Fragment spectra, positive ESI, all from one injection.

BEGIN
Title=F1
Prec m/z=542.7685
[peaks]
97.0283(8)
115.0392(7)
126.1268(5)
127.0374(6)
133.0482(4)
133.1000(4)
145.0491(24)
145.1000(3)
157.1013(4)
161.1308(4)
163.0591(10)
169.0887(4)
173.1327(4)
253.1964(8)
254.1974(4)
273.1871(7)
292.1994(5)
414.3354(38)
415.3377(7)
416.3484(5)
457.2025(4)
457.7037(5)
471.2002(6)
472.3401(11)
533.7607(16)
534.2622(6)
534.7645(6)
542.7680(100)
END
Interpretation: Low-mass fragments fit 173.1327 C13H17+, 157.1013 C12H13+, 126.1268 C8H16N+, 115.0392 C5H7O3+. Retention time: 3.4 min.

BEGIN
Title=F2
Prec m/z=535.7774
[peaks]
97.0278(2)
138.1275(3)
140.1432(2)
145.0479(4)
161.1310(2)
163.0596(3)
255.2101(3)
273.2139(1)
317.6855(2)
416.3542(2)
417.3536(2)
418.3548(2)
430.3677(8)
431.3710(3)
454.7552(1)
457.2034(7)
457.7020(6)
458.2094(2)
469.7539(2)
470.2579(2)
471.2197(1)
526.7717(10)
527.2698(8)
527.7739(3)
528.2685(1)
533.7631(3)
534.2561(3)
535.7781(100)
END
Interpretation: Low-mass fragments fit 140.1432 C9H18N+, 138.1275 C9H16N+. Retention time: 3.6 min.

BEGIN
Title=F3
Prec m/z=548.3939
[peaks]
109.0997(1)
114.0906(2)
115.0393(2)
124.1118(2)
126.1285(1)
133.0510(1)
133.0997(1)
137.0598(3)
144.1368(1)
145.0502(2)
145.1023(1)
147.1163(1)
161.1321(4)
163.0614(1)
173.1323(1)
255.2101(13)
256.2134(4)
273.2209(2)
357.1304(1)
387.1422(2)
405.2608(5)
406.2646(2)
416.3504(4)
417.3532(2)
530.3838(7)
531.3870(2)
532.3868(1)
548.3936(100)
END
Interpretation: Likely formula C32H53NO6 ([M+H]+, ion C32H54NO6+). Confidence 0.85. Retention time: 3.6 min.
Ranked candidates for C32H53NO6 [M+H]+: CC1CCC2(NC1)OC1CC3C4CCC5CC(OC6OCC(O)C(O)C6O)CCC5(C)C4CCC3(C)C1C2C (in silico) 17%; something else 83%
Peak formulas, by exact mass: 114.0906 = C6H12NO+; 115.0393 = C5H7O3+; 124.1118 = C8H14N+; 126.1285 = C8H16N+; 137.0598 = C8H9O2+; 145.0502 = C6H9O4+; 145.1023 = C11H13+; 147.1163 = C11H15+; 161.1321 = C12H17+; 173.1323 = C13H17+; 255.2101 = C19H27+; 273.2209 = C19H29O+; 405.2608 = C24H37O5+ (loss of C8H17NO); 416.3504 = C27H46NO2+ (loss of C5H8O4); 417.3532 = C31H45+ (loss of CH9NO6); 530.3838 = C32H52NO5+ (loss of H2O); 548.3936 = precursor

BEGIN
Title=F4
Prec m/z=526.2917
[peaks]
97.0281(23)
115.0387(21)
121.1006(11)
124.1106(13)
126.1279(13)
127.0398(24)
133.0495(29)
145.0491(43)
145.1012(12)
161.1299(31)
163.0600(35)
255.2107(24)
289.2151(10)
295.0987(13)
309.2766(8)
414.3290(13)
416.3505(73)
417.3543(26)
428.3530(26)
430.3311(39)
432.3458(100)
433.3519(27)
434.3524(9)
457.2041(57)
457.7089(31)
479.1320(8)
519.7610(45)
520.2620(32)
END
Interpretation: Low-mass fragments fit 145.1012 C11H13+, 126.1279 C8H16N+, 121.1006 C9H13+, 115.0387 C5H7O3+. Retention time: 3.2 min.

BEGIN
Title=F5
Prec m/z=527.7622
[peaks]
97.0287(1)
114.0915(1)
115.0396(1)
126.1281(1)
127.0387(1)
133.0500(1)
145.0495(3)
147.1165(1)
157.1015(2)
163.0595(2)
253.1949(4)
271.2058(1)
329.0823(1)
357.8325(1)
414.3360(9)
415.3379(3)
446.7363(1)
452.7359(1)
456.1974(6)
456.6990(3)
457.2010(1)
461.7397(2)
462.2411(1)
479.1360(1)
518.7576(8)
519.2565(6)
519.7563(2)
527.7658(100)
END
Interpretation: Low-mass fragments fit 157.1015 C12H13+, 147.1165 C11H15+, 126.1281 C8H16N+, 115.0396 C5H7O3+. Retention time: 3.4 min.

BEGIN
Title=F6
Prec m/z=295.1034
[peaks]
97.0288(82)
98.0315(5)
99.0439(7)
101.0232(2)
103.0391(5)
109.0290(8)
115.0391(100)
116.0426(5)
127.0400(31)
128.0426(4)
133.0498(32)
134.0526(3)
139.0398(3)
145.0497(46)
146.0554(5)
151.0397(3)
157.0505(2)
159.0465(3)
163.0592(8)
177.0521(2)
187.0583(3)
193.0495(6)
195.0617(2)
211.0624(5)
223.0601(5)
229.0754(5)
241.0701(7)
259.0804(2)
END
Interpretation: Likely formula C11H18O9 ([M+H]+, ion C11H19O9+). Confidence 0.82. Retention time: 3.4 min.
Ranked candidates for C11H20O10 [M+H-H2O]+: Vicianose, OC1COC(OCC2OC(O)C(O)C(O)C2O)C(O)C1O 12%; something else 88%
Peak formulas, by exact mass: 97.0288 = C5H5O2+ (loss of C6H14O7); 99.0439 = C5H7O2+ (loss of C6H12O7); 103.0391 = C4H7O3+ (loss of C7H12O6); 109.0290 = C6H5O2+ (loss of C5H14O7); 115.0391 = C5H7O3+ (loss of C6H12O6); 127.0400 = C6H7O3+ (loss of C5H12O6); 133.0498 = C5H9O4+ (loss of C6H10O5); 145.0497 = C6H9O4+ (loss of C5H10O5); 163.0592 = C6H11O5+ (loss of C5H8O4); 193.0495 = C10H9O4+ (loss of CH10O5); 223.0601 = C11H11O5+ (loss of H8O4); 241.0701 = C11H13O6+ (loss of 3 H2O)

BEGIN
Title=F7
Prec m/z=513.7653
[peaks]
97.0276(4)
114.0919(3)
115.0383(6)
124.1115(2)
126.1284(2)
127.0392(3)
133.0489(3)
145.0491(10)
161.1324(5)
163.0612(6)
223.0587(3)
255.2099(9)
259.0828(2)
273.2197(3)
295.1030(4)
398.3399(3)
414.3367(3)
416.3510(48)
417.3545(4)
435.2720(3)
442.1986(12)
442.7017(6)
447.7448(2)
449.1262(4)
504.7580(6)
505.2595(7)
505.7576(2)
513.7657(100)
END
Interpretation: Low-mass fragments fit 161.1324 C12H17+, 114.0919 C6H12NO+. Retention time: 3.5 min.

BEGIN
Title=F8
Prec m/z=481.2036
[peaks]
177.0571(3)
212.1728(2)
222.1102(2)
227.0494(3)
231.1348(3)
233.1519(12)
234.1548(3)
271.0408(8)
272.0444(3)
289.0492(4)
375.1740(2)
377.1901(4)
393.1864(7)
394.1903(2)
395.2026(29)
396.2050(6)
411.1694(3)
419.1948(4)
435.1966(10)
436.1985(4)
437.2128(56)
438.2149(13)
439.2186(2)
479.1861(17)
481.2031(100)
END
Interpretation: Likely formula C22H34O10 ([M+Na]+, ion C22H34NaO10+). Confidence 0.84. Retention time: 3.3 min.
Ranked candidates for C22H34O10 [M+Na]+: CC1=CC(=O)CC(C)(C)C1CCC(C)OC1OC(COC(=O)CC(=O)O)C(O)C(O)C1O 15%; something else 85%
Peak formulas, by exact mass: 231.1348 = C13H20NaO2+; 271.0408 = C9H12NaO8+; 393.1864 = C19H30NaO7+ (loss of C3H4O3); 395.2026 = C19H32NaO7+ (loss of C3H2O3); 435.1966 = C21H32NaO8+ (loss of CH2O2); 437.2128 = C21H34NaO8+ (loss of CO2); 481.2031 = precursor

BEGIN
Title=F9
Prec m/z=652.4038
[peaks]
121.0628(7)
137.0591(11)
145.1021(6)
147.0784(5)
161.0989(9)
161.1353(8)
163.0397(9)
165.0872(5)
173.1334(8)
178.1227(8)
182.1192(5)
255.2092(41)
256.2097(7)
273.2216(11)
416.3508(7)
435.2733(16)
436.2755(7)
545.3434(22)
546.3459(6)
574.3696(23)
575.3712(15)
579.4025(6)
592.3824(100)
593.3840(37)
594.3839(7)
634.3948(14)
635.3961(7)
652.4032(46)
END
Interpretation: Likely formula C35H57NO10 ([M+H]+, ion C35H58NO10+). Confidence 0.84. Retention time: 3.2 min.
Ranked candidates for C35H57NO10 [M+H]+: CC(=O)OC1CC(CO)CNC12OC1CC3C4CCC5CC(OC6OC(CO)C(O)C(O)C6O)CCC5(C)C4CCC3(C)C1C2C (in silico) 21%; something else 79%
Peak formulas, by exact mass: 137.0591 = C8H9O2+; 145.1021 = C11H13+; 163.0397 = C9H7O3+; 173.1334 = C13H17+; 178.1227 = C11H16NO+; 255.2092 = C19H27+; 273.2216 = C19H29O+; 416.3508 = C27H46NO2+; 435.2733 = C25H39O6+; 545.3434 = C32H49O7+ (loss of C3H9NO3); 592.3824 = C33H54NO8+ (loss of C2H4O2); 634.3948 = C35H56NO9+ (loss of H2O); 652.4032 = precursor

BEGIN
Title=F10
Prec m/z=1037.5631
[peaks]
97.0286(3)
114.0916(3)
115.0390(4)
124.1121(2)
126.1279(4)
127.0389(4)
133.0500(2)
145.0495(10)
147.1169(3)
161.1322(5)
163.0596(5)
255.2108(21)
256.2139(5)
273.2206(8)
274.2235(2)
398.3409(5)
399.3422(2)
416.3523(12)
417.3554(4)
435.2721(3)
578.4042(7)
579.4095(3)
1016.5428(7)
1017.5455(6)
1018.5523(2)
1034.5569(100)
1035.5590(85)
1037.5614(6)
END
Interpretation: Likely formula C49H81NO21 ([M+NH4]+, ion C49H85N2O21+). Some main peaks are unassigned, so the spectrum may be mixed. Retention time: 3.5 min.

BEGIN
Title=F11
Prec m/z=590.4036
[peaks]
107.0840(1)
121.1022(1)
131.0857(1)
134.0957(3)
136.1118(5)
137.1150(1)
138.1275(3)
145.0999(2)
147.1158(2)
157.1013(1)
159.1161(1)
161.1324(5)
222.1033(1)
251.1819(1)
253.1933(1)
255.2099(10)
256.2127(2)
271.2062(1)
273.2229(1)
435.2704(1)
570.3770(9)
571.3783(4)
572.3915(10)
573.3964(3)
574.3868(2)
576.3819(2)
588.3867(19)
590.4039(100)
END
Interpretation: Losses from the precursor: H2O to 572.3915. Low-mass fragments fit 161.1324 C12H17+, 138.1275 C9H16N+, 136.1118 C9H14N+. Retention time: 3.3 min.

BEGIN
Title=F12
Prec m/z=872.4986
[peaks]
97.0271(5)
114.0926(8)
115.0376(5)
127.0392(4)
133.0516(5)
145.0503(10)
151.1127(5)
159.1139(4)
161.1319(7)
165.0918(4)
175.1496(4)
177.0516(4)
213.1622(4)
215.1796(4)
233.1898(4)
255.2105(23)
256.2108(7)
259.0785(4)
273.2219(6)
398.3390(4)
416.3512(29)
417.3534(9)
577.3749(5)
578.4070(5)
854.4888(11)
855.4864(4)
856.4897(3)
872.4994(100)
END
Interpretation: Likely formula C44H73NO16 ([M+H]+, ion C44H74NO16+). Confidence 0.95. Retention time: 3.6 min.
Ranked candidates for C44H73NO16 [M+H]+: CC1CCC2(NC1)OC1CC3C4CCC5CC(OC6OC(CO)C(OC7OC(CO)C(O)C(O)C7OC7OCC(O)C(O)C7O)C(O)C6O)CCC5(C)C4CCC3(C)C1C2C 7%; CC1CCC2(NC1)OC1CC3C4CCC5CC(OC6OC(CO)C(O)C(OC7OCC(O)C(O)C7O)C6OC6OC(CO)C(O)C(O)C6O)CCC5(C)C4CCC3(C)C1C2C (in silico) 3%; something else 90%
Peak formulas, by exact mass: 97.0271 = C5H5O2+; 127.0392 = C6H7O3+; 133.0516 = C8H7NO+•; 145.0503 = C6H9O4+; 151.1127 = C10H15O+; 161.1319 = C12H17+; 165.0918 = C10H13O2+; 213.1622 = C16H21+; 215.1796 = C16H23+; 233.1898 = C16H25O+; 255.2105 = C19H27+; 273.2219 = C19H29O+; 416.3512 = C27H46NO2+; 577.3749 = C33H53O8+; 578.4070 = C33H56NO7+; 854.4888 = C44H72NO15+ (loss of H2O); 872.4994 = precursor

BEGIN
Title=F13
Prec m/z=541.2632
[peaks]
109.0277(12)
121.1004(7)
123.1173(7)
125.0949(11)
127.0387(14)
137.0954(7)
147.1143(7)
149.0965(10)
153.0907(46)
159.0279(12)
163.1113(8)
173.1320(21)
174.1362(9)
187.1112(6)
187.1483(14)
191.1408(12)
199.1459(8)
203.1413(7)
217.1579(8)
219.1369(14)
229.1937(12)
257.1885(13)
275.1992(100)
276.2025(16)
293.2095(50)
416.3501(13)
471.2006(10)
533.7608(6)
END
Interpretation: Likely formula C27H40O11 ([M+H]+, ion C27H41O11+). Confidence 0.76. Retention time: 3.6 min.
Peak formulas, by exact mass: 109.0277 = C6H5O2+; 121.1004 = C9H13+; 123.1173 = C9H15+; 125.0949 = C8H13O+; 127.0387 = C6H7O3+; 137.0954 = C9H13O+; 149.0965 = C10H13O+; 153.0907 = C9H13O2+; 159.0279 = C6H7O5+; 163.1113 = C11H15O+; 173.1320 = C13H17+; 187.1112 = C13H15O+; 187.1483 = C14H19+; 203.1413 = C14H19O+; 217.1579 = C15H21O+; 219.1369 = C14H19O2+; 229.1937 = C17H25+; 257.1885 = C18H25O+; 275.1992 = C18H27O2+; 293.2095 = C18H29O3+; 471.2006 = C26H31O8+ (loss of CH10O3)

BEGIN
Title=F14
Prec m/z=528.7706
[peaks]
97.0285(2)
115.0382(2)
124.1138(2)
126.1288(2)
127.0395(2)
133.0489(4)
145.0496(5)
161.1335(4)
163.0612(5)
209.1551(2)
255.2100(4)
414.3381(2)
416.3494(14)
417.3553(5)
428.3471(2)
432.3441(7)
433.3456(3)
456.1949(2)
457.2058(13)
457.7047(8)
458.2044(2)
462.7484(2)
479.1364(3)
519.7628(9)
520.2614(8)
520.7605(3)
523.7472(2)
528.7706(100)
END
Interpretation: Low-mass fragments fit 161.1335 C12H17+, 127.0395 C6H7O3+, 126.1288 C8H16N+. Retention time: 3.3 min.

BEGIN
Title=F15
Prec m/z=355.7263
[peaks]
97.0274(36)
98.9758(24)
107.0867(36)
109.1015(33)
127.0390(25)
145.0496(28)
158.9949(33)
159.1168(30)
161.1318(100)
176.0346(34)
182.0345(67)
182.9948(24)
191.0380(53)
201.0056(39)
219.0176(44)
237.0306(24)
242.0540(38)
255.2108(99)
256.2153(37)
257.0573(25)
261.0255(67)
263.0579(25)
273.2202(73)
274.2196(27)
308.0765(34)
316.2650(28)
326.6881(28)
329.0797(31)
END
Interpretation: Low-mass fragments fit 109.1015 C8H13+. Retention time: 3.6 min.

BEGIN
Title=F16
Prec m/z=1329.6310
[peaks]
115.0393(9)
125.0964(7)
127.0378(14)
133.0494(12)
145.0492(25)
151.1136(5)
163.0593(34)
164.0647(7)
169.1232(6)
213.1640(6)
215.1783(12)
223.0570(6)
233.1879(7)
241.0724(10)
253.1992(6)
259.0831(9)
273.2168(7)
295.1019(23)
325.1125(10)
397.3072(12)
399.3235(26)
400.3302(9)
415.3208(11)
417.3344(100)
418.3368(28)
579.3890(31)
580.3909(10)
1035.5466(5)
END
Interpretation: Ion formula probably C61H101O31+. Confidence 0.53. Retention time: 3.6 min.
Peak formulas, by exact mass: 115.0393 = C5H7O3+; 125.0964 = C8H13O+; 127.0378 = C6H7O3+; 133.0494 = C5H9O4+; 145.0492 = C6H9O4+; 163.0593 = C6H11O5+; 169.1232 = C10H17O2+; 213.1640 = C16H21+; 215.1783 = C16H23+; 295.1019 = C11H19O9+; 325.1125 = C12H21O10+; 397.3072 = C27H41O2+; 399.3235 = C27H43O2+; 415.3208 = C27H43O3+; 417.3344 = C27H45O3+; 1035.5466 = C43H87O27+

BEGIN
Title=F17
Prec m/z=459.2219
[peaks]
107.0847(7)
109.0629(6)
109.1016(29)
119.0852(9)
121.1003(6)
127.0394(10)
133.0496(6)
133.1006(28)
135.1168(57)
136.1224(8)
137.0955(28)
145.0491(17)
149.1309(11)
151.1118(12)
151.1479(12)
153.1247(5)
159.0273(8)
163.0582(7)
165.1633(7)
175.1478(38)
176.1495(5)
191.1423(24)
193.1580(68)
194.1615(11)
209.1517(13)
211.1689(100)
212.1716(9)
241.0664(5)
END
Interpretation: [M+H]+ of C22H34O10; a weak lead is CC1=CC(=O)CC(C)(C)C1CCC(C)OC1OC(COC(=O)CC(=O)O)C(O)C(O)C1O or something close to it. Confidence 0.66. Retention time: 3.3 min.
Ranked candidates for C22H34O10 [M+H]+: CC1=CC(=O)CC(C)(C)C1CCC(C)OC1OC(COC(=O)CC(=O)O)C(O)C(O)C1O 66%; something else 34%
Peak formulas, by exact mass: 107.0847 = C8H11+; 109.1016 = C8H13+; 119.0852 = C9H11+; 121.1003 = C9H13+; 127.0394 = C6H7O3+; 133.0496 = C5H9O4+; 133.1006 = C10H13+; 135.1168 = C10H15+; 137.0955 = C9H13O+; 145.0491 = C6H9O4+; 151.1118 = C10H15O+; 151.1479 = C11H19+; 165.1633 = C12H21+; 175.1478 = C13H19+; 191.1423 = C13H19O+; 193.1580 = C13H21O+; 211.1689 = C13H23O2+

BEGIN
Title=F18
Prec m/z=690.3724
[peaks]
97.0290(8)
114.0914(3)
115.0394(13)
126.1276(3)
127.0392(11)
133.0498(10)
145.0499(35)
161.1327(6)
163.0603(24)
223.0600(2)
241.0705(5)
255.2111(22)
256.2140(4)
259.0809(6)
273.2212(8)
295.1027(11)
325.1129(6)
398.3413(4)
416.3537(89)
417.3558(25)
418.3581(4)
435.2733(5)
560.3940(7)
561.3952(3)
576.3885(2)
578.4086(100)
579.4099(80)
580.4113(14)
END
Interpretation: Low-mass fragments fit 161.1327 C12H17+, 115.0394 C5H7O3+, 97.0290 C5H5O2+. Retention time: 3.5 min.

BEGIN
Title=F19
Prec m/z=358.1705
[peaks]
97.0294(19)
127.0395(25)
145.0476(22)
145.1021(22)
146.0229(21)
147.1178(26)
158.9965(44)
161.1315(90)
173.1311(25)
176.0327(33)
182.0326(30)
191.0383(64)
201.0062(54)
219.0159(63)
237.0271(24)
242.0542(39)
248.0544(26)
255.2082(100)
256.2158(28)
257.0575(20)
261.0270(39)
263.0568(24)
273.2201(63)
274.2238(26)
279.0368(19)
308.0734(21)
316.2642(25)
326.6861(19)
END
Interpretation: Low-mass fragments fit 147.1178 C11H15+, 145.1021 C11H13+, 127.0395 C6H7O3+, 97.0294 C5H5O2+. Retention time: 3.5 min.

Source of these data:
Species: Solanum lycopersicum
Instrument: maXis
Study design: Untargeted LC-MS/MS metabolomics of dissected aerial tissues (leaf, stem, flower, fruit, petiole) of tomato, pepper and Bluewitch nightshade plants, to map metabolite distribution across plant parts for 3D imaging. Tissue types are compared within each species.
Material: petiole
Method: maXis QTOF, C18, positive mode
Title: 3D Nightshade MaXis
Repository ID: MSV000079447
